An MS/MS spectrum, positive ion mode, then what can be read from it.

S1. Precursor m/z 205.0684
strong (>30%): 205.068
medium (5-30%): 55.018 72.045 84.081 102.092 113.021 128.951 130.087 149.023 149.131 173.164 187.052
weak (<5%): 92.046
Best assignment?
Fragments with one fitting formula: 84.081 C5H10N+, 72.045 C3H6NO+, 55.018 C3H3O+. Often a marker: 84.081 (lysine or pipecolate immonium); isomers are possible. No formula scored well. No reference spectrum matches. Observed at 0.6 min.

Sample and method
Source given for the study: environmental samples
Mass spectrometer: Q Exactive HF
Preparation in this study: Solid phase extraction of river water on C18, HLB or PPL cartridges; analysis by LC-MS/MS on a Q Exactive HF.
Extract: C18 solid phase extraction
Material: river water dissolved organic matter
Dataset: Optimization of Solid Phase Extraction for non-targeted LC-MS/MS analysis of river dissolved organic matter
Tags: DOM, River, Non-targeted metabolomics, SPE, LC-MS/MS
